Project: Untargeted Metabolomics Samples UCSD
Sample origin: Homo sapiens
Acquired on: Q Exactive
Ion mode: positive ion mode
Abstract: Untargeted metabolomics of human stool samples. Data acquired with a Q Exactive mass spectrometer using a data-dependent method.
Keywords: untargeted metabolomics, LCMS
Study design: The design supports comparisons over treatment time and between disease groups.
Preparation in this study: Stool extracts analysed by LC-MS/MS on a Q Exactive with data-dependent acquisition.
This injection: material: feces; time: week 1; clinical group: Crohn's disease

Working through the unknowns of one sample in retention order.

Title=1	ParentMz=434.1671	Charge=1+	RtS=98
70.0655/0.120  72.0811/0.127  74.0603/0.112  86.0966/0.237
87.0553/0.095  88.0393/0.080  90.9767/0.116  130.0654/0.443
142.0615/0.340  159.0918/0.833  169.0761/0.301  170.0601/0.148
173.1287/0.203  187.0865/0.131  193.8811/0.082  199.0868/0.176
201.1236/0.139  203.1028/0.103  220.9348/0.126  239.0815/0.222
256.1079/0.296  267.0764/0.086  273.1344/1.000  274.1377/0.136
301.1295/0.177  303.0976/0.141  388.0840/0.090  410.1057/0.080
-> Ranked ion formulas (unconfirmed): C19H24N5O7+, score 0.72. If right, neutral C19H23N5O7, [M+H]+. If C19H24N5O7+: fragment formulas: 303.0976 C15H15N2O5+, 267.0764 C15H11N2O3+, 256.1079 C14H14N3O2+, 239.0815 C14H11N2O2+, 203.1028 C8H15N2O4+, 201.1236 C9H17N2O3+, 199.0868 C12H11N2O+, 187.0865 C11H11N2O+, 173.1287 C8H17N2O2+, 170.0601 C11H8NO+, 169.0761 C11H9N2+, 159.0918 C10H11N2+, 142.0615 C5H8N3O2+, 130.0654 C9H8N+, 88.0393 C3H6NO2+, 87.0553 C3H7N2O+, 86.0966 C5H12N+, 74.0603 C3H8NO+, 72.0811 C4H10N+, 70.0655 C4H8N+.

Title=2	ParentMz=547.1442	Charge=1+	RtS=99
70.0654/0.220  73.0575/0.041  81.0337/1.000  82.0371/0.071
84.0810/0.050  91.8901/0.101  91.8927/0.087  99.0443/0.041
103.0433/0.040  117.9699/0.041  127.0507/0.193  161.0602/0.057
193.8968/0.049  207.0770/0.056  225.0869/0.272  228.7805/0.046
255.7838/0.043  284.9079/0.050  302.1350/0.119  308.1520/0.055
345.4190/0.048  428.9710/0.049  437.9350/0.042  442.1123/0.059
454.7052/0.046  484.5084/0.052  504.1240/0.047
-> Small ions: 127.0507 C5H7N2O2+, 81.0337 C5H5O+, 70.0654 C4H8N+. Possible markers: 70.0654 (proline immonium).

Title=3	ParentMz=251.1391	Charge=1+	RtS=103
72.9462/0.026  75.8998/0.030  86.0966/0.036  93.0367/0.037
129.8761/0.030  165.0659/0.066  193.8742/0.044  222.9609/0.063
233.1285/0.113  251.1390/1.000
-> Ion C13H19N2O3+, likely [M+H]+ of C13H18N2O3; structure open.

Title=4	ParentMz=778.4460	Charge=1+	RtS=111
72.0811/0.048 [C4H10N+]  84.0445/0.455 [C4H6NO+]  84.0810/0.339 [C5H10N+]  101.0711/1.000 [C4H9N2O+]
128.0816/0.049 [C5H10N3O+]  128.9524/0.045  129.1025/0.623 [C6H13N2O+]  136.0761/0.784 [C8H10NO+]
137.0797/0.072  137.1071/0.047 [C8H13N2+]  146.0927/0.076 [C5H12N3O2+]  155.0119/0.045
181.0972/0.099 [C9H13N2O2+]  183.1495/0.078 [C10H19N2O+]  196.9466/0.048  207.1131/0.599 [C11H15N2O2+]
208.1164/0.067  222.1239/0.065 [C11H16N3O2+]  235.1081/0.195 [C12H15N2O3+]  239.1501/0.392
240.1345/0.317 [C11H18N3O3+]  257.1610/0.127 [C11H21N4O3+]  292.1292/0.095 [C14H18N3O4+]  363.1656/0.051
379.2870/0.045 [C24H35N4+]  555.5339/0.053  571.8411/0.048  728.8662/0.047
-> Tentative composition C36H60N9O10+.

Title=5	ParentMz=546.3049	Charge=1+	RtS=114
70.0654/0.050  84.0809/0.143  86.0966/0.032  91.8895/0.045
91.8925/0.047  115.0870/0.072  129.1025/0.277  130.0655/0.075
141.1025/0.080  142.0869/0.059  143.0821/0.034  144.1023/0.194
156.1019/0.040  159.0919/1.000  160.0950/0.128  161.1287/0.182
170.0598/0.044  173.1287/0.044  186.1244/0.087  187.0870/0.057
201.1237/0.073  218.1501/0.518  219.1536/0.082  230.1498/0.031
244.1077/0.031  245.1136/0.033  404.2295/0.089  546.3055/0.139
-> Small ions: 161.1287 C7H17N2O2+, 159.0919 C10H11N2+, 144.1023 C7H14NO2+, 142.0869 C7H12NO2+, 141.1025 C7H13N2O+, 130.0655 C9H8N+, 129.1025 C6H13N2O+, 115.0870 C5H11N2O+, 84.0809 C5H10N+, 70.0654 C4H8N+. Possible markers: 159.0919 (tryptophan immonium).

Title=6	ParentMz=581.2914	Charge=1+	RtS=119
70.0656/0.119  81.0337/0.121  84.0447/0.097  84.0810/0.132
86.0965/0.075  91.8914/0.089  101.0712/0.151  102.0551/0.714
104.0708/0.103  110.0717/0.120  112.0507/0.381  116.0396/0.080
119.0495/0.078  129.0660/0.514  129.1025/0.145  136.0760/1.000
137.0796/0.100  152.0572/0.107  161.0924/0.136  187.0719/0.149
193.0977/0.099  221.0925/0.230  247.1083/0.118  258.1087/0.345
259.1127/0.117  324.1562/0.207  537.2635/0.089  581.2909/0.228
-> Small ions: 161.0924 C6H13N2O3+, 136.0760 C8H10NO+, 129.1025 C6H13N2O+, 129.0660 C5H9N2O2+, 112.0507 C4H6N3O+, 110.0717 C5H8N3+, 104.0708 C4H10NO2+, 102.0551 C4H8NO2+, 101.0712 C4H9N2O+, 86.0965 C5H12N+, 84.0810 C5H10N+, 84.0447 C4H6NO+, 81.0337 C5H5O+, 70.0656 C4H8N+. Possible markers: 136.0760 (tyrosine immonium). Ranked ion formulas (unconfirmed): C24H42N6NaO9+, score 0.10.

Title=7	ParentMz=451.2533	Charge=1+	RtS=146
55.0547/0.055 [C4H7+]  70.0655/0.263 [C4H8N+]  72.0811/0.692 [C4H10N+]  84.0809/0.143 [C5H10N+]
86.0965/0.262 [C5H12N+]  91.8922/0.061  110.0714/0.157 [C5H8N3+]  116.0708/0.096 [C5H10NO2+]
120.0809/0.070 [C8H10N+]  129.1026/0.255 [C6H13N2O+]  136.0761/0.244 [C8H10NO+]  138.0529/0.187 [C5H9NNaO2+]
143.0820/0.066 [C6H11N2O2+]  171.0764/0.059 [C7H11N2O3+]  197.0907/0.155 [C7H14N2NaO3+]  207.1130/0.266 [C11H15N2O2+]
215.1394/0.055 [C10H19N2O3+]  217.1547/0.107 [C10H21N2O3+]  235.1076/0.153 [C12H15N2O3+]  241.1160/0.129 [C9H18N2NaO4+]
243.1130/0.076 [C14H15N2O2+]  251.1367/0.081 [C11H20N2NaO3+]  294.1424/0.375 [C12H21N3NaO4+]  331.1287/0.059
338.1686/0.394 [C14H25N3NaO5+]  339.1715/0.081  407.2265/0.155 [C18H32N4NaO5+ (loss of C2H4O)]  451.2528/1.000 [C20H36N4NaO6+ (precursor)]
-> Tentative composition C20H36N4NaO6+.

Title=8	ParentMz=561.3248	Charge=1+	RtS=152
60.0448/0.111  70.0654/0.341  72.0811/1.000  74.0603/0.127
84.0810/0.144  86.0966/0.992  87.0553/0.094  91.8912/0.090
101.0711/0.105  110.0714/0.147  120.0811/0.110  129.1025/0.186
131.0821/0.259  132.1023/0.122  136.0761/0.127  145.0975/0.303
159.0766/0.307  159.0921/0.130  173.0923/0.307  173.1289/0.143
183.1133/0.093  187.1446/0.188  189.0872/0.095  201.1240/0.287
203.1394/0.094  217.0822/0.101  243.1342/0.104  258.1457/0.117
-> Ranked ion formulas (unconfirmed): C24H45N6O9+, score 0.57. If right, neutral C24H44N6O9, [M+H]+. If C24H45N6O9+: fragment formulas: 258.1457 C11H20N3O4+, 243.1342 C11H19N2O4+, 217.0822 C8H13N2O5+, 203.1394 C9H19N2O3+, 201.1240 C9H17N2O3+, 189.0872 C7H13N2O4+, 187.1446 C9H19N2O2+, 183.1133 C9H15N2O2+, 173.1289 C8H17N2O2+, 173.0923 C7H13N2O3+, 159.0921 C10H11N2+, 159.0766 C6H11N2O3+, 145.0975 C6H13N2O2+, 136.0761 C8H10NO+, 132.1023 C6H14NO2+, 131.0821 C5H11N2O2+, 129.1025 C6H13N2O+, 120.0811 C8H10N+, 110.0714 C5H8N3+, 101.0711 C4H9N2O+, 87.0553 C3H7N2O+, 86.0966 C5H12N+, 84.0810 C5H10N+, 74.0603 C3H8NO+, 72.0811 C4H10N+, 70.0654 C4H8N+, 60.0448 C2H6NO+.

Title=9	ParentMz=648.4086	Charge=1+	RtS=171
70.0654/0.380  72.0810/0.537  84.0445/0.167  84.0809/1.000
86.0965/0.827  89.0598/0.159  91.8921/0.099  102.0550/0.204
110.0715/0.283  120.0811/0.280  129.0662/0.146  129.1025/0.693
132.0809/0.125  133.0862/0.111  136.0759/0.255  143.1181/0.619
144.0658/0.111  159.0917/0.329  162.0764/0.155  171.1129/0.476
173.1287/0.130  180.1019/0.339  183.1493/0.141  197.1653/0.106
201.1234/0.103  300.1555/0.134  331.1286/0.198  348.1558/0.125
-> Small ions: 173.1287 C8H17N2O2+, 171.1129 C8H15N2O2+, 162.0764 C6H12NO4+, 159.0917 C10H11N2+, 144.0658 C6H10NO3+, 143.1181 C7H15N2O+, 136.0759 C8H10NO+, 133.0862 C6H13O3+, 132.0809 C9H10N+, 129.1025 C6H13N2O+, 129.0662 C5H9N2O2+, 120.0811 C8H10N+, 110.0715 C5H8N3+, 102.0550 C4H8NO2+, 89.0598 C4H9O2+, 86.0965 C5H12N+, 84.0809 C5H10N+, 84.0445 C4H6NO+, 72.0810 C4H10N+, 70.0654 C4H8N+. Possible markers: 159.0917 (tryptophan immonium), 136.0759 (tyrosine immonium), 120.0811 (phenylalanine immonium). Ranked ion formulas (unconfirmed): C32H54N7O7+, score 0.10.

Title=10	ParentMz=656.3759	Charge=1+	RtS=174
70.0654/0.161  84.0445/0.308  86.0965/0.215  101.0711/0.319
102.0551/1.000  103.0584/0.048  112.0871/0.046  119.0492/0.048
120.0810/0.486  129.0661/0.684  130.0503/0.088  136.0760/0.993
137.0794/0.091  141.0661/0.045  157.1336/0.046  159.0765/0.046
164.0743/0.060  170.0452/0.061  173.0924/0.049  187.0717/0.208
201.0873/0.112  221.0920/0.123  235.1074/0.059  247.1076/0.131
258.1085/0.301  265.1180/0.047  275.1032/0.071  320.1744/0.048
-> Ranked ion formulas (unconfirmed): C32H54N3O11+, score 0.63. If C32H54N3O11+: assigned ions: 275.1032 C14H15N2O4+, 265.1180 C13H17N2O4+, 258.1085 C10H16N3O5+, 247.1076 C13H15N2O3+, 235.1074 C12H15N2O3+, 221.0920 C11H13N2O3+, 201.0873 C8H13N2O4+, 187.0717 C7H11N2O4+, 173.0924 C7H13N2O3+, 170.0452 C7H8NO4+, 159.0765 C6H11N2O3+, 157.1336 C8H17N2O+, 141.0661 C6H9N2O2+, 136.0760 C8H10NO+, 130.0503 C5H8NO3+, 129.0661 C5H9N2O2+, 120.0810 C8H10N+, 119.0492 C8H7O+, 112.0871 C5H10N3+, 102.0551 C4H8NO2+, 101.0711 C4H9N2O+, 86.0965 C5H12N+, 84.0445 C4H6NO+, 70.0654 C4H8N+.

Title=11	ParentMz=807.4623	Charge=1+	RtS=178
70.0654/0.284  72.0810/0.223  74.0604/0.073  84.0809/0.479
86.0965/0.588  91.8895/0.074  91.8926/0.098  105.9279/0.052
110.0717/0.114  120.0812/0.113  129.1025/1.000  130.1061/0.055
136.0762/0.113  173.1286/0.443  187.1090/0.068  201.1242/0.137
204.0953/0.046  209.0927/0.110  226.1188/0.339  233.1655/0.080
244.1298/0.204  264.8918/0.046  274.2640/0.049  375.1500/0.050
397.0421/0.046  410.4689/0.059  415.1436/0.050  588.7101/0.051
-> Small ions: 173.1286 C8H17N2O2+, 136.0762 C8H10NO+, 129.1025 C6H13N2O+, 120.0812 C8H10N+, 110.0717 C5H8N3+, 86.0965 C5H12N+, 84.0809 C5H10N+, 74.0604 C3H8NO+, 72.0810 C4H10N+, 70.0654 C4H8N+. Possible markers: 86.0965 (leucine or isoleucine immonium), 84.0809 (lysine or pipecolate immonium), 70.0654 (proline immonium).

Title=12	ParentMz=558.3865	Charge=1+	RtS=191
55.0548/0.038  72.0810/0.493 [C4H10N+]  74.0604/0.094 [C3H8NO+]  86.0965/0.838 [C5H12N+]
87.0999/0.042  91.8907/0.022  128.1073/0.060 [C7H14NO+]  132.1022/0.060 [C6H14NO2+]
173.1287/0.173 [C8H17N2O2+]  185.1650/0.041 [C10H21N2O+]  187.1445/0.058 [C9H19N2O2+]  199.1809/0.701 [C11H23N2O+]
200.1852/0.085  201.1239/0.384 [C9H17N2O3+]  202.1277/0.030  213.1601/0.027
215.1389/0.037  227.1755/1.000 [C12H23N2O2+]  228.1796/0.115  233.1495/0.338 [C10H21N2O4+]
234.1525/0.027  243.1334/0.031  281.2216/0.045  296.1973/0.030
314.2078/0.084 [C15H28N3O4+]  326.2435/0.125 [C17H32N3O3+]  332.2178/0.072 [C15H30N3O5+]  427.2910/0.045 [C21H39N4O5+]
-> Tentatively CCC(C)C(NC(=O)C(N)CC(C)C)C(=O)NC(CO)C(=O)NC(CC(C)C)C(=O)NC(CC(C)C)C(=O)O or a related isomer (C27H51N5O7, [M+H]+).

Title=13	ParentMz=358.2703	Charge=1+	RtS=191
72.0811/0.289 [C4H10N+]  85.0286/0.040  86.0965/1.000 [C5H12N+]  87.0999/0.050
91.8907/0.054  97.0650/0.032  111.0439/0.021  122.0273/0.050
132.1022/0.218 [C6H14NO2+]  137.1329/0.022  146.1178/0.188 [C7H16NO2+]  147.0807/0.110 [C10H11O+]
161.0963/0.071 [C11H13O+]  172.0428/0.029  185.1653/0.256 [C10H21N2O+]  186.1686/0.038
188.0713/0.030  189.0913/0.064 [C12H13O2+]  199.1810/0.358 [C11H23N2O+]  200.1847/0.031
203.1433/0.255  207.1023/0.047  213.1601/0.072 [C11H21N2O2+]  227.1756/0.133 [C12H23N2O2+]
245.1865/0.036  259.2018/0.038  271.1227/0.080  342.3441/0.021
-> Ion C18H36N3O4+, likely [M+H]+ of C18H35N3O4; structure open. This scan alone may not settle the call.
Structure candidates for C18H35N3O4 [M+H]+, most likely first: Leu-leu-leu, CC(C)CC(N)C(=O)NC(CC(C)C)C(=O)NC(CC(C)C)C(=O)O, p=0.13 | Ile-Ile-Ile, CCC(C)C(N)C(=O)NC(C(=O)NC(C(=O)O)C(C)CC)C(C)CC, p=0.03 | none of these, p=0.84

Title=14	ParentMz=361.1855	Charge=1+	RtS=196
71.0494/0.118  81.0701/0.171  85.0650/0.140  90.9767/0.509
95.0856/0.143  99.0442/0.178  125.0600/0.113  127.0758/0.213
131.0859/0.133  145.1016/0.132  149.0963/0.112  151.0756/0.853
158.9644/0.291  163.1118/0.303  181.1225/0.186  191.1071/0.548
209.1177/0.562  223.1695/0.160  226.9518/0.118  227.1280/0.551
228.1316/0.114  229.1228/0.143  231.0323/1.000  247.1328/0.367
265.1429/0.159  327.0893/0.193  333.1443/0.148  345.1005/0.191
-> Mass differences fit C6H12O6 to 181.1225. Small ions: 163.1118 C11H15O+, 151.0756 C9H11O2+, 149.0963 C10H13O+, 145.1016 C11H13+, 131.0859 C10H11+, 127.0758 C7H11O2+, 125.0600 C7H9O2+, 99.0442 C5H7O2+, 95.0856 C7H11+, 85.0650 C5H9O+, 81.0701 C6H9+, 71.0494 C4H7O+.

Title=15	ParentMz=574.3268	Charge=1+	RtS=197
70.0655/0.030  72.0811/0.426 [C4H10N+]  73.0844/0.036  86.0965/1.000 [C5H12N+]
87.0554/0.022  87.0999/0.069  91.8909/0.041  102.0372/0.027
118.0864/0.028  120.0810/0.052 [C8H10N+]  134.0815/0.055 [C5H12NO3+]  185.1650/0.067 [C10H21N2O+]
201.1061/0.080 [C9H17N2OS+]  213.1601/0.034  215.1215/0.182 [C10H19N2OS+]  215.1392/0.023
219.1344/0.022  229.1006/0.096  231.1706/0.025  233.1499/0.040 [C10H21N2O4+]
234.1241/0.026  243.1163/0.119  342.1848/0.089 [C16H28N3O3S+]  356.2000/0.132 [C17H30N3O3S+]
357.2030/0.037
-> Tentative composition C26H48N5O7S+.
